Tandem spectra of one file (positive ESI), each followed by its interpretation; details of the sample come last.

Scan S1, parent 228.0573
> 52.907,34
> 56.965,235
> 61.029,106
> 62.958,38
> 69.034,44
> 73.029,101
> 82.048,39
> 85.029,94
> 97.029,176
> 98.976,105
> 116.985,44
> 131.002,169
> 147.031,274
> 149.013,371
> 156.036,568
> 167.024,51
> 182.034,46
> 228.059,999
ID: Small ions: 73.029 C3H5O2+. Retention 1.4 min.

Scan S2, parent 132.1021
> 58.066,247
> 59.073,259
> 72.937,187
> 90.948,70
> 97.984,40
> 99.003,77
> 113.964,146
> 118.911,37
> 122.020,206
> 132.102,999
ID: The ion is C6H14NO2+. Retention 1.5 min.

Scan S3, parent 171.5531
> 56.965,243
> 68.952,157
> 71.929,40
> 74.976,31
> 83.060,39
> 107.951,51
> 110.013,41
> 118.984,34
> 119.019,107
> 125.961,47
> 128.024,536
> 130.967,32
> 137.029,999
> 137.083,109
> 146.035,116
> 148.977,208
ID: Not annotated. Retention 5.8 min.

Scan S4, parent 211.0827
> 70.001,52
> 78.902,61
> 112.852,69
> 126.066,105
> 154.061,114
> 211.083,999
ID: Tentatively 1,3,7-trimethyluric acid, Cn1c(=O)c2c(nc(O)n2C)n(C)c1=O or a related isomer (C8H10N4O3, [M+H]+). Retention 6.0 min.
Structure candidates for C8H10N4O3 [M+H]+, most likely first: 1,3,7-trimethyluric acid, Cn1c(=O)c2c(nc(O)n2C)n(C)c1=O: 0.44; 1,3,9-trimethyluric acid, Cn1c(=O)c2[nH]c(=O)n(C)c2n(C)c1=O: 0.24; not listed: 0.32
Peaks: 211.083 C8H11N4O3+ (precursor); 154.061 C6H8N3O2+ (loss of C2H3NO); 126.066 C5H8N3O+ (loss of C3H3NO2)

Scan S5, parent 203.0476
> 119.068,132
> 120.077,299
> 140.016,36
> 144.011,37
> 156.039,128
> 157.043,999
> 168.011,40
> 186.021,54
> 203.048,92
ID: Likely iron adduct ion: FeC6H15N2O2+. Retention 6.8 min.

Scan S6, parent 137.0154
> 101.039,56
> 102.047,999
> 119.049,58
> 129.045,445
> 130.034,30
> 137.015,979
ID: Tentative composition C8H6Cl+. Retention 6.8 min.
Peaks: 137.015 C8H6Cl+ (precursor); 102.047 C8H6+•; 101.039 C8H5+ (loss of HCl)

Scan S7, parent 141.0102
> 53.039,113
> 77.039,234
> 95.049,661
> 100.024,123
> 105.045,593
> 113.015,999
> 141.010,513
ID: Likely formula C7H5ClO ([M+H]+, ion C7H6ClO+). Retention 6.8 min.

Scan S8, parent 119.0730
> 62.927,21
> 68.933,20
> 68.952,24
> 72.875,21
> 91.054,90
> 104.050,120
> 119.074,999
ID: Small ions: 104.050 C7H6N+, 91.054 C7H7+. Commonly read as 91.054 (benzyl or tropylium), though other structures fit. Retention 6.8 min.

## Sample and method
Source: Camellia sinensis
Mass spectrometer: Thermo Q-Exactive Focus
This injection: factory: Guangxi Wuzhou Maosheng Tea Industry Co. Ltd; treatment: Liubao tea; time: 8 years storage; material: dark tea leaves
Dataset: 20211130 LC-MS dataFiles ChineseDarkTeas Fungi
Keywords: Chinese dark teas, fungi
